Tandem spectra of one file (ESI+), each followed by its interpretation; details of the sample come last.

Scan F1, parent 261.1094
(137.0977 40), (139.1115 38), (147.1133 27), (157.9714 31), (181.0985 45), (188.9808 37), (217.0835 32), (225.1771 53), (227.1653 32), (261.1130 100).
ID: By mass alone: 147.1133 C6H15N2O2+, 139.1115 C9H15O+. No formula scored well. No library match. Retention 1.2 min.

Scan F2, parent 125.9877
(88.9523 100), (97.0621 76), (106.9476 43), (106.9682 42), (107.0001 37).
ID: Likely inorganic or metal-containing ion. (p = 0.65). Retention 1.4 min.

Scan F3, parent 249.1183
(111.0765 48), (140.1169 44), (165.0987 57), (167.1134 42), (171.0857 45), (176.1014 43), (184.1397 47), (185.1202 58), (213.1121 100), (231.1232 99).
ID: No formula scored well. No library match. Retention 2.7 min.

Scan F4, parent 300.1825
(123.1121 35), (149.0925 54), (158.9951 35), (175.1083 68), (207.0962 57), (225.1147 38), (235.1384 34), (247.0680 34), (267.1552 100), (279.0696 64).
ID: No formula scored well. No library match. Retention 2.9 min.

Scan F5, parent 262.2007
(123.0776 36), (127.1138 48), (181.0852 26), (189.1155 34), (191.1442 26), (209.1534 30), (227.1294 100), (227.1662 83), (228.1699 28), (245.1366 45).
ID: Ion formula probably C13H28NO4+. This scan alone may not settle the call. Much of the strong signal is not assigned to this ion. Retention 3.0 min.

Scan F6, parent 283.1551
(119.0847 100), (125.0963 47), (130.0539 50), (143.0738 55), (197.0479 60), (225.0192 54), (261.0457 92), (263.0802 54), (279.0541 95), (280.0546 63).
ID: By mass alone: 125.0963 C8H13O+. No formula scored well. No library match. Retention 3.2 min.

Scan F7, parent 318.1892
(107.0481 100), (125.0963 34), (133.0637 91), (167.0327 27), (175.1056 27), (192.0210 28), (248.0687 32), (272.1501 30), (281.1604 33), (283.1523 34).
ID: Neutral losses: H2O + NH3 to 283.1523. By mass alone: 125.0963 C8H13O+. No formula scored well. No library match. Retention 3.2 min.

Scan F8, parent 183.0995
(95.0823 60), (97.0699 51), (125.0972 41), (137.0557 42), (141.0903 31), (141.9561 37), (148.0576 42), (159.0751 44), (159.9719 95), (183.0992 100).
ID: No formula scored well. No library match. Retention 3.5 min.

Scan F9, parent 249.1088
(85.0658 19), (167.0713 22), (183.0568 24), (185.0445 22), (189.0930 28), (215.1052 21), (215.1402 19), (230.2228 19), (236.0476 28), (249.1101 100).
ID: Ion formula probably C12H18NaO4+. Another ion of the same compound would help confirm this. Retention 3.8 min.

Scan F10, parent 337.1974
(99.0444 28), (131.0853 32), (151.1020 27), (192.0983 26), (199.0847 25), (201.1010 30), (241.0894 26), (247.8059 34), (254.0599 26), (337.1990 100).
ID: Ion formula probably C17H30NaO5+. The call may need more than this one scan. Much of the strong signal is not assigned to this ion. Retention 4.1 min.

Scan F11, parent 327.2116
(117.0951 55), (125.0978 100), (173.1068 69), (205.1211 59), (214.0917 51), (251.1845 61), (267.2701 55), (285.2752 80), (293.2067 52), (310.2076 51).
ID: No formula scored well. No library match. Retention 4.4 min.

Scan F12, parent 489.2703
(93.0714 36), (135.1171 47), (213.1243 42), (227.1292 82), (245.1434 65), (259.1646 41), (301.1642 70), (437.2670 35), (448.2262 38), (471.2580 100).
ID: Neutral losses: H2O to 471.2580. By mass alone: 135.1171 C10H15+. No formula scored well. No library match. Retention 4.5 min.

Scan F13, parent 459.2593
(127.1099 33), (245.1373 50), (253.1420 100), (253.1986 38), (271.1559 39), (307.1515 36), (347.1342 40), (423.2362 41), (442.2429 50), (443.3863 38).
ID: Neutral losses: 2 H2O to 423.2362. No formula scored well. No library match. Retention 4.9 min.

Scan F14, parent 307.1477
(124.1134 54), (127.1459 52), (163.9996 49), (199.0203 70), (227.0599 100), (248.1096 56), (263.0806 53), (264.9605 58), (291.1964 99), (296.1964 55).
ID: No formula scored well. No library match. Retention 5.3 min.

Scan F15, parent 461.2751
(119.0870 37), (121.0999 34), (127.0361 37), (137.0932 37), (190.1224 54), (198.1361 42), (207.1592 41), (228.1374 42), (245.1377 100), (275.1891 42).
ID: No formula scored well. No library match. Retention 5.3 min.

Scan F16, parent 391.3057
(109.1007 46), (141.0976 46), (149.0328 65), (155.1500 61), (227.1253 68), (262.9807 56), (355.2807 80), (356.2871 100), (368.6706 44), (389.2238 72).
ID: By mass alone: 109.1007 C8H13+. No formula scored well. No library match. Retention 5.3 min.

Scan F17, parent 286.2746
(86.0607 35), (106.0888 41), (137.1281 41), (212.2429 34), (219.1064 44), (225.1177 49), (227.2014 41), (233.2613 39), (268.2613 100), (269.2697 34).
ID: Neutral losses: C3H9N to 227.2014. Composition C17H36NO2+; not identified further. Much of the strong signal is not assigned to this ion. Retention 5.4 min.

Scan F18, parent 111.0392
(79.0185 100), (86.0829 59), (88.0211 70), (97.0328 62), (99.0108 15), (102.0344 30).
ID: No formula scored well. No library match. Retention 5.5 min.

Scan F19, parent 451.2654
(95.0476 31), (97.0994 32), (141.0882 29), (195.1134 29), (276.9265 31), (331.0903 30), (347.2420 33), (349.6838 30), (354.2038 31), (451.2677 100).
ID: No formula scored well. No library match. Retention 5.6 min.

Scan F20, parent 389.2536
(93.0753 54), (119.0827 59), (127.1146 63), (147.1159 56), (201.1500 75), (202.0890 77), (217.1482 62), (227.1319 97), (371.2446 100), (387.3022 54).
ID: No formula scored well. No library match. Retention 5.7 min.

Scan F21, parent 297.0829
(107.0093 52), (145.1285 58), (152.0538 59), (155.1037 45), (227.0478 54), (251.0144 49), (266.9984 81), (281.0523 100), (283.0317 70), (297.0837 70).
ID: No formula scored well. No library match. Retention 5.7 min.

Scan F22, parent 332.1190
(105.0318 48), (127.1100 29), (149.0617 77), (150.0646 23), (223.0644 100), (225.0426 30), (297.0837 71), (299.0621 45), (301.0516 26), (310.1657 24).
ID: No formula scored well. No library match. Retention 5.7 min.

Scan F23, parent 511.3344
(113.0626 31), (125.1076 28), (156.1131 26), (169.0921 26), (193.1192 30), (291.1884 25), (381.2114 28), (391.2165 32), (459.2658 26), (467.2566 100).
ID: By mass alone: 156.1131 C7H14N3O+, 125.1076 C7H13N2+. No formula scored well. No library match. Retention 5.8 min.

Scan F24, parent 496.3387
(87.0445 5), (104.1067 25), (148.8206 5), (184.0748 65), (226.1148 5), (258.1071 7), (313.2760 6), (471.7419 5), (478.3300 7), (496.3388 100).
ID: Ion formula probably C24H51NO7P+. Likely class: Glycerophospholipids. (p = 0.84). Retention 6.1 min.

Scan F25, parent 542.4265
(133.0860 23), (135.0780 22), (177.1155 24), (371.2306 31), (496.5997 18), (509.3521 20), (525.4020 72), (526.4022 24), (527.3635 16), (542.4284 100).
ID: Ion formula probably C27H60NO9+. Retention 6.5 min.

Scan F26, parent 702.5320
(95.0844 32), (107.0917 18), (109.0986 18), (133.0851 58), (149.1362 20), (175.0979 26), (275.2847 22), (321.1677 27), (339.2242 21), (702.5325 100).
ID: No formula scored well. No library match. Retention 7.0 min.

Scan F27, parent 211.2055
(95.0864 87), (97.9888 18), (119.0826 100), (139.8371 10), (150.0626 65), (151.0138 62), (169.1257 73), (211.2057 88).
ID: Ion formula probably C14H27O+. This scan alone may not settle the call. Much of the strong signal is not assigned to this ion. Retention 7.3 min.

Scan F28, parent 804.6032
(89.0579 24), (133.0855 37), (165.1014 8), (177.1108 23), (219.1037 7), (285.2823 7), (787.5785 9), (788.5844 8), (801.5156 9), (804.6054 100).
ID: No formula scored well. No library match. Retention 7.5 min.

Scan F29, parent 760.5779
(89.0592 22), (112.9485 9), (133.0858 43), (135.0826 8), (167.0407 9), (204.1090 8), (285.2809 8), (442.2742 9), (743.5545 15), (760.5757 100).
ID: Ion formula probably C38H82NO13+. Retention 7.5 min.

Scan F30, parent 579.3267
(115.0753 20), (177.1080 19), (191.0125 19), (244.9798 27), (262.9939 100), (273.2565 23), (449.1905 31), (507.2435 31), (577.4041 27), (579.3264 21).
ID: By mass alone: 115.0753 C6H11O2+. No formula scored well. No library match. Retention 7.7 min.

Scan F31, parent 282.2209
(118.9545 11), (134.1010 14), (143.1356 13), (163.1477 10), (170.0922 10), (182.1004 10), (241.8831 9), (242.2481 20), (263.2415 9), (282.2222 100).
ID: By mass alone: 163.1477 C12H19+. No formula scored well. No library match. Retention 7.8 min.

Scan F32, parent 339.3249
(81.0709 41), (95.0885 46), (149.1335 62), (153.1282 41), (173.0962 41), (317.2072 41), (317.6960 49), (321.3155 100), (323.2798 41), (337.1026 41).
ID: No formula scored well. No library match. Retention 7.8 min.

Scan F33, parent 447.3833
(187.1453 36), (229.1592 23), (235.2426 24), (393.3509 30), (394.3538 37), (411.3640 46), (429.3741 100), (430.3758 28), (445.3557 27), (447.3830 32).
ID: Neutral losses: 3 H2O to 393.3509. C29H51O3+; most likely C29H50O3 as [M+H]+. No structure assigned. Much of the strong signal is not assigned to this ion. Retention 7.9 min.

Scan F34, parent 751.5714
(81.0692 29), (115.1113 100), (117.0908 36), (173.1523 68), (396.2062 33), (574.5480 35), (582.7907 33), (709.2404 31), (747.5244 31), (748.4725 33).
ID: By mass alone: 117.0908 C6H13O2+, 81.0692 C6H9+. No formula scored well. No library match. Retention 8.3 min.

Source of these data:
Sample origin: Homo sapiens
MS platform: maXis
Method: C18 reverse phase, ESI positive, maXis
Material: skin swab
Clinical group: healthy
Extract: ethanol-water (1:1)
Data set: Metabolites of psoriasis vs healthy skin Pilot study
